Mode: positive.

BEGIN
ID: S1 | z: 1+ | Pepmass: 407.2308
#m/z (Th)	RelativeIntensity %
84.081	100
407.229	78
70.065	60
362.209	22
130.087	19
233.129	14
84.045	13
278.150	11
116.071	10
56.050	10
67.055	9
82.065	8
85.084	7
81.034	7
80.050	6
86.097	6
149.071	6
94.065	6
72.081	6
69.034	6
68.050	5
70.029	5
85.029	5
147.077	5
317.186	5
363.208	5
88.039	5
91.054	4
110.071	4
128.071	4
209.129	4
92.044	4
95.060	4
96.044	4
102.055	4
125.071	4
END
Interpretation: Neutral losses: CH3NO to 362.209. By mass alone: 130.087 C6H12NO2+, 116.071 C5H10NO2+, 94.065 C6H8N+, 86.097 C5H12N+, 85.029 C4H5O2+, 84.081 C5H10N+, 84.045 C4H6NO+, 82.065 C5H8N+, 81.034 C5H5O+, 80.050 C5H6N+, 72.081 C4H10N+, 70.065 C4H8N+, 70.029 C3H4NO+, 69.034 C4H5O+, 68.050 C4H6N+, 67.055 C5H7+, 56.050 C3H6N+. Formula candidates: C20H31N4O5+ 0.08. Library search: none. Eluted at 1015 s. Collision energy 53.

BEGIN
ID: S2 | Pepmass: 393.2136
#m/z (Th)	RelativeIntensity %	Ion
84.081	100	C5H10N+
393.215	61	precursor
70.065	57	C4H8N+
87.044	37	C4H7O2+
348.193	22	C18H26N3O4+ (loss of CH3NO)
302.143	22
130.087	20	C6H12NO2+
135.055	16	C7H7N2O+
88.047	13
264.134	13	C13H18N3O3+
219.113	13	C12H15N2O2+
68.050	11	C4H6N+
80.050	11	C5H6N+
306.138	11
95.061	10	C5H7N2+
67.054	10	C5H7+
116.071	9	C5H10NO2+
84.044	9	C4H6NO+
56.050	8	C3H6N+
374.177	7
192.085	7
301.138	7
228.106	7
72.081	6	C4H10N+
82.065	6	C5H8N+
96.045	6	C5H6NO+
110.060	6	C6H8NO+
94.065	5	C6H8N+
81.034	5	C5H5O+
86.096	5	C5H12N+
123.055	5	C6H7N2O+
227.103	5	C10H15N2O4+
65.039	5	C5H5+
110.071	5	C5H8N3+
161.071	5	C9H9N2O+
149.024	5	C8H5O3+
END
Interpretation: Tentative composition C19H29N4O5+. The spectrum may be mixed. Eluted at 1014 s. Collision energy 53.

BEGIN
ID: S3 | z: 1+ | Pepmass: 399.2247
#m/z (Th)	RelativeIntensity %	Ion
399.225	100	precursor
84.081	88	C5H10N+
70.065	21	C4H8N+
354.203	20	C17H28N3O5+ (loss of CH3NO)
130.087	18	C6H12NO2+
270.146	12	C12H20N3O4+
225.124	11	C11H17N2O3+
67.054	8	C5H7+
110.071	8	C5H8N3+
207.113	7	C11H15N2O2+
56.050	7	C3H6N+
336.191	6	C17H26N3O4+ (loss of CH5NO2)
189.103	6	C11H13N2O+
193.134	6	C11H17N2O+
106.065	6	C7H8N+
355.207	5
86.097	5	C5H12N+
84.044	5	C4H6NO+
125.071	4	C6H9N2O+
82.065	4	C5H8N+
116.071	4	C5H10NO2+
80.050	4	C5H6N+
83.061	4
85.084	3
309.180	3
250.095	3
72.081	3
68.050	3
357.109	3
365.208	3
95.061	3
65.039	3
291.171	3
96.045	3
161.071	3
97.029	3
END
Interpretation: C18H31N4O6+; most likely C18H30N4O6 as [M+H]+. No structure assigned. Eluted at 1014 s. Collision energy 53.

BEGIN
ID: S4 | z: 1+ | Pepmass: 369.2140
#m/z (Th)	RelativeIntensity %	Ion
369.215	100	precursor
84.081	77	C5H10N+
324.192	25	C16H26N3O4+ (loss of CH3NO)
70.065	25	C4H8N+
130.087	18	C6H12NO2+
110.072	13	C5H8N3+
306.181	12	C16H24N3O3+ (loss of CH5NO2)
177.103	10	C10H13N2O+
67.054	9	C5H7+
240.135	8	C11H18N3O3+
111.056	8	C5H7N2O+
149.071	8	C8H9N2O+
225.137	6
195.114	6	C10H15N2O2+
85.084	5
56.050	5	C3H6N+
84.045	5	C4H6NO+
116.070	5	C5H10NO2+
325.196	5
261.160	5	C15H21N2O2+
68.050	4	C4H6N+
339.167	4	C15H23N4O5+ (loss of C2H6)
80.050	4	C5H6N+
86.097	4	C5H12N+
96.044	4	C5H6NO+
94.065	4	C6H8N+
72.081	4	C4H10N+
279.171	3
95.061	3
280.203	3
123.056	3
82.065	3
91.054	3
110.060	2
110.048	2
65.039	2
END
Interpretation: Tentative composition C17H29N4O5+. Eluted at 1014 s. Collision energy 53.

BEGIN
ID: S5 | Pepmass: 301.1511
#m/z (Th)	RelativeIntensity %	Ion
301.151	100	precursor
70.065	70	C4H8N+
84.081	34	C5H10N+
285.145	21
110.072	15	C5H8N3+
116.071	13	C5H10NO2+
156.077	13	C6H10N3O2+
186.088	11	C7H12N3O3+
58.065	8	C3H8N+
168.077	7	C7H10N3O2+
83.061	6	C4H7N2+
283.141	6	C12H19N4O4+ (loss of H2O)
256.130	6	C11H18N3O4+ (loss of CH3NO)
95.060	5	C5H7N2+
238.119	5	C11H16N3O3+ (loss of CH5NO2)
130.087	5	C6H12NO2+
72.081	5	C4H10N+
68.050	5	C4H6N+
84.045	5	C4H6NO+
126.066	5	C5H8N3O+
81.034	4	C5H5O+
56.050	4	C3H6N+
255.146	4	C11H19N4O3+ (loss of CH2O2)
80.050	4	C5H6N+
82.065	4	C5H8N+
112.087	4	C5H10N3+
65.039	3	C5H5+
98.060	3	C5H8NO+
129.103	3	C6H13N2O+
93.045	3	C5H5N2+
96.056	3	C4H6N3+
241.131	3	C10H17N4O3+ (loss of C2H4O2)
79.054	3	C6H7+
71.069	3
67.055	3
91.054	3
END
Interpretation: C12H21N4O5+; most likely C12H20N4O5 as [M+H]+. No structure assigned. Eluted at 1013 s. Collision energy 53.

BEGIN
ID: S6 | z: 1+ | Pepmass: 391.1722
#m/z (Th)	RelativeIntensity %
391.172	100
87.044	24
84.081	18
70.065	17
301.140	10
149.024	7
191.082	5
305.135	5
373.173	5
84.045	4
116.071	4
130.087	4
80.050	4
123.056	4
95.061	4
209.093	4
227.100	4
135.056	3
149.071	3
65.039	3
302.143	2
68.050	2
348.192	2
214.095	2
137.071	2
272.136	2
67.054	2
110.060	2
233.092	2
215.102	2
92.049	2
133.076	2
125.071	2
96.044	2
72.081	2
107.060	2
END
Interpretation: Formula candidates: C16H27N2O9+ 0.62. Top candidate: [M+H]+ of C16H26N2O9. If C16H27N2O9+: fragment formulas: 305.135 C12H21N2O7+, 301.140 C13H21N2O6+, 215.102 C9H15N2O4+, 209.093 C10H13N2O3+, 191.082 C10H11N2O2+, 149.071 C8H9N2O+, 149.024 C8H5O3+, 137.071 C7H9N2O+, 135.056 C7H7N2O+, 133.076 C8H9N2+, 130.087 C6H12NO2+, 125.071 C6H9N2O+, 123.056 C6H7N2O+, 116.071 C5H10NO2+, 110.060 C6H8NO+, 107.060 C6H7N2+, 96.044 C5H6NO+, 95.061 C5H7N2+, 92.049 C6H6N+, 87.044 C4H7O2+, 84.081 C5H10N+, 84.045 C4H6NO+, 80.050 C5H6N+, 72.081 C4H10N+, 70.065 C4H8N+, 68.050 C4H6N+, 67.054 C5H7+, 65.039 C5H5+. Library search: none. Eluted at 1018 s. Collision energy 53.

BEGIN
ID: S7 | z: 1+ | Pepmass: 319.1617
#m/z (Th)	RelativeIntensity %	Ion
70.065	100	C4H8N+
71.069	37
116.071	19	C5H10NO2+
205.102	19
257.133	17
204.099	14	C7H14N3O4+
84.081	12	C5H10N+
117.074	10
275.143	8
60.056	7
303.137	6
68.050	5	C4H6N+
98.060	4	C5H8NO+
302.155	4
69.034	4
206.103	3
84.045	3
80.050	3
148.061	2
72.081	2
258.136	2
98.035	2
256.130	2
END
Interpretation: Tentative composition C12H23N4O6+. Eluted at 1019 s. Collision energy 53.
Ranked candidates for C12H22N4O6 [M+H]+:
Imidazolone A, NC(CCCN=C1NC(=O)C(CC(O)C(O)CO)N1)C(=O)O: 17%
NC1=NC(CC(O)C(O)CO)C(=O)N1CCCC(N)C(=O)O: 4%
CC1(O)NC(=NCCCC(N)C(=O)O)NC(C)(C(=O)O)C1O: 4%
something else: 75%

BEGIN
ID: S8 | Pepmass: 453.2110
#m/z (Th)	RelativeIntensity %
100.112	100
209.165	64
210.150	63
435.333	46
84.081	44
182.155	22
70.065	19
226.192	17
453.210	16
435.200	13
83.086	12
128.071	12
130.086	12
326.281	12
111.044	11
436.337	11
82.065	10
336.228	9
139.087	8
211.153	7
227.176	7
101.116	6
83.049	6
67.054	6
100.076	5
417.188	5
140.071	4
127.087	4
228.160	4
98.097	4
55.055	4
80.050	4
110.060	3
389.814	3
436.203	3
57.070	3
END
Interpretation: By mass alone: 139.087 C7H11N2O+, 130.086 C6H12NO2+, 128.071 C6H10NO2+, 111.044 C6H7O2+, 100.112 C6H14N+, 100.076 C5H10NO+, 84.081 C5H10N+, 83.086 C6H11+, 83.049 C5H7O+, 82.065 C5H8N+, 70.065 C4H8N+, 67.054 C5H7+. No formula scored well. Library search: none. The spectrum may be mixed. Eluted at 1007 s. Collision energy 53.

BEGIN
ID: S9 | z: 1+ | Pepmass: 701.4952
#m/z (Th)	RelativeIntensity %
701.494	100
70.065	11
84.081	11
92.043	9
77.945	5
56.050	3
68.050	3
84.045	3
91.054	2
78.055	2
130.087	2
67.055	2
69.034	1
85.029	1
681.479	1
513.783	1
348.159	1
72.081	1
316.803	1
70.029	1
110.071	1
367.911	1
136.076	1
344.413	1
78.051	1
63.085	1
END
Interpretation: By mass alone: 136.076 C8H10NO+, 130.087 C6H12NO2+, 110.071 C5H8N3+, 91.054 C7H7+, 85.029 C4H5O2+, 84.081 C5H10N+, 84.045 C4H6NO+, 78.055 C2H8NO2+, 72.081 C4H10N+, 70.065 C4H8N+, 70.029 C3H4NO+, 69.034 C4H5O+, 68.050 C4H6N+, 67.055 C5H7+, 56.050 C3H6N+. No formula scored well. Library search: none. Eluted at 1007 s. Collision energy 53.

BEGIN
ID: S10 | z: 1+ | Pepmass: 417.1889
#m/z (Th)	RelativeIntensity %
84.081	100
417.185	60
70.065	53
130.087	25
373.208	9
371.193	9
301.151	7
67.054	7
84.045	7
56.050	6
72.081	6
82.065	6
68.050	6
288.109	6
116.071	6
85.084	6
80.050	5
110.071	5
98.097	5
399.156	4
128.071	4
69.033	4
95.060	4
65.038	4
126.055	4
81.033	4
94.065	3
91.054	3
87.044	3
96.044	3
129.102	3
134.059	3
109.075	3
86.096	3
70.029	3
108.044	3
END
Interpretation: By mass alone: 130.087 C6H12NO2+, 116.071 C5H10NO2+, 84.081 C5H10N+, 84.045 C4H6NO+, 82.065 C5H8N+, 80.050 C5H6N+, 72.081 C4H10N+, 70.065 C4H8N+, 68.050 C4H6N+, 67.054 C5H7+, 56.050 C3H6N+. No formula scored well. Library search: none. Eluted at 1011 s. Collision energy 53.

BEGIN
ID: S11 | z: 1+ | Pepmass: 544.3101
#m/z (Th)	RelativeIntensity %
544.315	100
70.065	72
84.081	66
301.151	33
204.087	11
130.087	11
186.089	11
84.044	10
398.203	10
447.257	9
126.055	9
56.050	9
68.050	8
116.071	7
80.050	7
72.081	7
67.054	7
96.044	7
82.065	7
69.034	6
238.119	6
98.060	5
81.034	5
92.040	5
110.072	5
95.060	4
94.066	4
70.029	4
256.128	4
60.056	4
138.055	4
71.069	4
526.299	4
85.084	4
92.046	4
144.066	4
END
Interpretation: By mass alone: 138.055 C7H8NO2+, 130.087 C6H12NO2+, 126.055 C6H8NO2+, 116.071 C5H10NO2+, 110.072 C5H8N3+, 98.060 C5H8NO+, 96.044 C5H6NO+, 95.060 C5H7N2+, 94.066 C6H8N+, 84.081 C5H10N+, 84.044 C4H6NO+, 82.065 C5H8N+, 81.034 C5H5O+, 80.050 C5H6N+, 72.081 C4H10N+, 70.065 C4H8N+, 70.029 C3H4NO+, 69.034 C4H5O+, 68.050 C4H6N+, 67.054 C5H7+, 56.050 C3H6N+. Formula candidates: C25H47NNaO10+ 0.49. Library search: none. Eluted at 1020 s. Collision energy 53.

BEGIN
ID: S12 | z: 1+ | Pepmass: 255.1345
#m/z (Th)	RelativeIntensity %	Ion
84.081	100	C5H10N+
255.134	77	precursor
126.055	52	C6H8NO2+
130.087	27	C6H12NO2+
210.113	7	C11H16NO3+ (loss of CH3NO)
67.054	6	C5H7+
85.084	6
165.139	6	C10H17N2+ (loss of C2H2O4)
109.076	5	C6H9N2+
56.050	4	C3H6N+
127.059	4
70.065	4
199.108	2
80.050	2
95.061	2
END
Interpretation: C12H19N2O4+; most likely C12H18N2O4 as [M+H]+. No structure assigned. Class: Carboxylic acids and derivatives. Eluted at 1013 s. Collision energy 53.
Ranked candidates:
NC(CCCC[n+]1cc(O)cc(CO)c1)C(=O)O as [M]+: 12%
Pyridosine, Cc1cc(=O)c(O)cn1CCCCC(N)C(=O)O as [M+H]+: 10%
Cc1c(O)c(=O)ccn1CCCCC(N)C(=O)O as [M+H]+: 4%
something else: 74%

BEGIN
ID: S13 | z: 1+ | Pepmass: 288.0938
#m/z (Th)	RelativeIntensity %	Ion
96.995	100	CH5O3S+
288.093	86	precursor
270.083	48	C9H20NO4S2+ (loss of H2O)
70.065	15	C4H8N+
84.081	14	C5H10N+
168.069	13	C5H14NO3S+
89.042	9	C4H9S+
200.989	8	C4H9O5S2+ (loss of C5H13N)
271.084	8
58.065	8	C3H8N+
115.006	6
104.107	6	C5H14NO+
97.995	5
78.985	5	CH3O2S+
86.097	5	C5H12N+
236.020	4
272.041	3
120.011	3
246.046	3
61.011	3
130.087	3
126.055	3
119.016	2
164.035	2
END
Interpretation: Tentative composition C9H22NO5S2+. Eluted at 1013 s. Collision energy 53.

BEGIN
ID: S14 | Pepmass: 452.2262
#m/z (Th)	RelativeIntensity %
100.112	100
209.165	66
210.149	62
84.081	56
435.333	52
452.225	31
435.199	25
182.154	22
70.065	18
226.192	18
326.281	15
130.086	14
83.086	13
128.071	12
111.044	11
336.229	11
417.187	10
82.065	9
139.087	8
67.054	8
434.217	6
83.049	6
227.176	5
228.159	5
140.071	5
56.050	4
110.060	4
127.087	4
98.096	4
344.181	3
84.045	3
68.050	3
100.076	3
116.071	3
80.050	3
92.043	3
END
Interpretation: Neutral losses: NH3 to 435.199. Formula candidates: C19H30N7O6+ 0.52. Top candidate: [M+H]+ of C19H29N7O6. If C19H30N7O6+: assigned ions: 435.199 C19H27N6O6+, 434.217 C19H28N7O5+, 228.159 C12H22NO3+, 227.176 C12H23N2O2+, 226.192 C12H24N3O+, 210.149 C12H20NO2+, 209.165 C12H21N2O+, 182.154 C11H20NO+, 140.071 C7H10NO2+, 139.087 C7H11N2O+, 130.086 C6H12NO2+, 128.071 C6H10NO2+, 111.044 C6H7O2+, 100.112 C6H14N+, 84.081 C5H10N+, 83.086 C6H11+, 83.049 C5H7O+, 82.065 C5H8N+, 70.065 C4H8N+, 67.054 C5H7+, 56.050 C3H6N+. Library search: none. Eluted at 1011 s. Collision energy 53.

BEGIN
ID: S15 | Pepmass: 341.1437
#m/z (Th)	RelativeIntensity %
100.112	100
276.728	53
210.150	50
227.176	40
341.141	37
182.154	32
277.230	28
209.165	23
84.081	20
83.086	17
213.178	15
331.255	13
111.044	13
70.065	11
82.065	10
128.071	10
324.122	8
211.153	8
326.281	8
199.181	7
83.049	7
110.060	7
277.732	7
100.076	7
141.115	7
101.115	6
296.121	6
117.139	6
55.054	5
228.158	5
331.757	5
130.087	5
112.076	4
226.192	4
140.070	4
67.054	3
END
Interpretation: Composition C12H22N4NaO6+; not identified further. This ion alone may not settle the call. The spectrum may be mixed. Eluted at 1014 s. Collision energy 53.

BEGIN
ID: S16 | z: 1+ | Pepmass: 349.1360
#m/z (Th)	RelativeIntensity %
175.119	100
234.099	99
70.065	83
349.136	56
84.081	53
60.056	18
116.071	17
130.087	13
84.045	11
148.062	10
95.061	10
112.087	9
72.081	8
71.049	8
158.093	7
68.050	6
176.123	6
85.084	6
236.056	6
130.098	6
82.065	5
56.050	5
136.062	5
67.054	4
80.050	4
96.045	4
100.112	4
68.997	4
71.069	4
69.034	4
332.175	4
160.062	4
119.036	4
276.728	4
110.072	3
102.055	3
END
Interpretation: By mass alone: 158.093 C6H12N3O2+, 148.062 C6H6N5+, 130.098 C5H12N3O+, 130.087 C6H12NO2+, 116.071 C5H10NO2+, 112.087 C5H10N3+, 95.061 C5H7N2+, 84.081 C5H10N+, 84.045 C4H6NO+, 82.065 C5H8N+, 72.081 C4H10N+, 71.049 C4H7O+, 70.065 C4H8N+, 68.050 C4H6N+. No formula scored well. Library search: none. Eluted at 1019 s. Collision energy 53.

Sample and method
Study organism: Mus musculus
MS platform: Thermo Q Exactive Orbitrap
Study design: Germ-free NOD mice were colonized with stool microbiota from human trial participants who did or did not respond to short-chain fatty acid biotherapy. Stool metabolomes of the pups were compared between mice receiving responder and non-responder microbiota.
Run details: chromatography: HILIC; Merck SeQuant ZIC-pHILIC (150 x 2.1mm,5um); material: Feces
Dataset: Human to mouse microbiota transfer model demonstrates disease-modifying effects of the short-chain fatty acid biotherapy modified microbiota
